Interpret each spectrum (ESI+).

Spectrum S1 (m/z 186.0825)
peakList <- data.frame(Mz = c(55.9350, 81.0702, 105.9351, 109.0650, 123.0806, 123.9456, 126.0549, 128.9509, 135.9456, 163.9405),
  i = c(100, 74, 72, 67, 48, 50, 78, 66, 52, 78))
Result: By mass alone: 123.0806 C8H11O+, 109.0650 C7H9O+. Formula: undetermined. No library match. RT 1.1 min.

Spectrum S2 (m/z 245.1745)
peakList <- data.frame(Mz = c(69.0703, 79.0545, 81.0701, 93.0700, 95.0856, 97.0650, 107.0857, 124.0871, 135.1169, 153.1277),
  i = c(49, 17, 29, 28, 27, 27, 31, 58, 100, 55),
  ion = c("C5H9+ loss of C8H16O4", "C6H7+ loss of C7H18O4", "C6H9+ loss of C7H16O4", "C7H9+ loss of C6H16O4", "C7H11+ loss of C6H14O4", "C6H9O+ loss of C7H16O3", "C8H11+ loss of C5H14O4", NA, "C10H15+ loss of C3H10O4", "C10H17O+ loss of C3H8O3"))
Result: Likely formula C13H24O4 ([M+H]+, ion C13H25O4+). RT 3.3 min.

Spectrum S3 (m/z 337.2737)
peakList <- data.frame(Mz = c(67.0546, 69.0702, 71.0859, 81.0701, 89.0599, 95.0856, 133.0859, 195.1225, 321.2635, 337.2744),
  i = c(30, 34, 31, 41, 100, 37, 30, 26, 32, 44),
  ion = c("C5H7+", "C5H9+", "C5H11+", "C6H9+", NA, "C7H11+", NA, NA, NA, "precursor"))
Result: Best ion formula, uncertain: C21H37O3+. RT 4.8 min.
Structure candidates for C21H36O3 [M+H]+, most likely first: 3-hexadec-15-enylidene-5-(hydroxymethyl)oxolan-2-one, C=CCCCCCCCCCCCCCC=C1CC(CO)OC1=O 12% | other 88%

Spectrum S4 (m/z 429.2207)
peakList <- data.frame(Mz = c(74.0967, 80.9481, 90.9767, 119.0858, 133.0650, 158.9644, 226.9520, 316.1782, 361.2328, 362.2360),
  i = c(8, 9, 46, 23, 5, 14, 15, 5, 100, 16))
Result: By mass alone: 119.0858 C9H11+, 74.0967 C4H12N+. Formula: undetermined. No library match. RT 4.9 min.

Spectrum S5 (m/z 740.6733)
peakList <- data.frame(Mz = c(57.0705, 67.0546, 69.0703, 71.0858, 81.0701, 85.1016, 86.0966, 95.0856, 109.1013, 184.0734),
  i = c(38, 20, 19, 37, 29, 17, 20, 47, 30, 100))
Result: By mass alone: 109.1013 C8H13+, 95.0856 C7H11+, 86.0966 C5H12N+, 85.1016 C6H13+, 81.0701 C6H9+, 71.0858 C5H11+, 69.0703 C5H9+, 67.0546 C5H7+, 57.0705 C4H9+. Formula: undetermined. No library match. RT 6.9 min.

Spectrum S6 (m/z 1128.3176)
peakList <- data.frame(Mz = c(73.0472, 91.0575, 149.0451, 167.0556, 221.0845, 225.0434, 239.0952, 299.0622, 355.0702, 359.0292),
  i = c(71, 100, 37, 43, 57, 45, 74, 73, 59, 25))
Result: Likely siloxane background ion. RT 7.4 min.

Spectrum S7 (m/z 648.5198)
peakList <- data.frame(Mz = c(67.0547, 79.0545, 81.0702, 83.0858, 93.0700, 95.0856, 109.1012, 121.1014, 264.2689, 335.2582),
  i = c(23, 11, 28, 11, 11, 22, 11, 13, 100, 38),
  ion = c("C5H7+", "C6H7+", "C6H9+", "C6H11+", "C7H9+", "C7H11+", "C8H13+", "C9H13+", "C18H34N+", "C21H35O3+"))
Result: Best ion formula, uncertain: C39H70NO6+. RT 7.6 min.

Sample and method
Organism or sample type: Homo sapiens
Mass spectrometer: Q Exactive
Study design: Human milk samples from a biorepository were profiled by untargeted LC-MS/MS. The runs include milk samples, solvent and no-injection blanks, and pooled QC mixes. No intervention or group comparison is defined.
Run details: material: human milk
